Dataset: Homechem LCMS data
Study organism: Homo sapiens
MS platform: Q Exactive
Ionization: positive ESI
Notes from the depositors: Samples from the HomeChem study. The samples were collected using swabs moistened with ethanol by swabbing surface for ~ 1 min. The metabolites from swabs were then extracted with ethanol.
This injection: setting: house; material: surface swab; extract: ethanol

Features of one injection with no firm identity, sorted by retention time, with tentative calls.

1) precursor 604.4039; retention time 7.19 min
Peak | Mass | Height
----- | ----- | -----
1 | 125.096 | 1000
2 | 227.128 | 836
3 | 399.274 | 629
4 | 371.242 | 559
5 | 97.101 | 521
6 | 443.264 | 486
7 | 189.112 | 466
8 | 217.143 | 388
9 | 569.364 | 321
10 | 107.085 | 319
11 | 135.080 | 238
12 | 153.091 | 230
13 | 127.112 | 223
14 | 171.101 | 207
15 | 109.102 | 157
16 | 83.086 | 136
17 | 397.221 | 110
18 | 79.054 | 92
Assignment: C31H58NO10+; most likely C31H54O10 as [M+NH4]+. No structure assigned. (p = 0.81).
Peaks: m/z 79.054 C6H7+; m/z 83.086 C6H11+; m/z 97.101 C7H13+; m/z 107.085 C8H11+; m/z 109.102 C8H13+; m/z 127.112 C8H15O+; m/z 153.091 C9H13O2+; m/z 171.101 C9H15O3+; m/z 189.112 C9H17O4+; m/z 217.143 C11H21O4+; m/z 227.128 C12H19O4+; m/z 371.242 C20H35O6+; m/z 399.274 C22H39O6+; m/z 443.264 C23H39O8+ loss of C8H19NO2

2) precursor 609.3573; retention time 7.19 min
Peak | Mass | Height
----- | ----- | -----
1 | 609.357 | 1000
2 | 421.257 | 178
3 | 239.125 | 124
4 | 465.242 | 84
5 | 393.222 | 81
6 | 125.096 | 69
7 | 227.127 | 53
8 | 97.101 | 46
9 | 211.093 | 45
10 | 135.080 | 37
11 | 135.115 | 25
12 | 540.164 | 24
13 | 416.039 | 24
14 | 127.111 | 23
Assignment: Ion formula probably C31H54NaO10+. This ion alone may not settle the call. (p = 0.71).
Peaks: m/z 97.101 C7H13+; m/z 127.111 C8H15O+; m/z 211.093 C9H16NaO4+; m/z 227.127 C12H19O4+; m/z 239.125 C11H20NaO4+; m/z 393.222 C20H34NaO6+; m/z 609.357 C31H54NaO10+ (precursor)

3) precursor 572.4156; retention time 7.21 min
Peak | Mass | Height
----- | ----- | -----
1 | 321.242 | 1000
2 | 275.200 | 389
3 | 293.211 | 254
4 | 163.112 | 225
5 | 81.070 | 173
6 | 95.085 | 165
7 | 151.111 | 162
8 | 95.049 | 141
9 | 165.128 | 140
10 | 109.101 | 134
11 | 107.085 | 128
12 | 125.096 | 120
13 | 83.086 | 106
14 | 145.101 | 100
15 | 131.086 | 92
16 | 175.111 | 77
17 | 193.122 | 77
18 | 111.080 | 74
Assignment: C31H58NO8+; most likely C31H54O8 as [M+NH4]+. No structure assigned. (p = 0.75).
Peaks: m/z 81.070 C6H9+; m/z 83.086 C6H11+; m/z 95.049 C6H7O+; m/z 95.085 C7H11+; m/z 107.085 C8H11+; m/z 109.101 C8H13+; m/z 111.080 C7H11O+; m/z 131.086 C10H11+; m/z 145.101 C11H13+; m/z 151.111 C10H15O+; m/z 163.112 C11H15O+; m/z 165.128 C11H17O+; m/z 175.111 C12H15O+; m/z 193.122 C12H17O2+; m/z 275.200 C18H27O2+; m/z 293.211 C18H29O3+; m/z 321.242 C20H33O3+
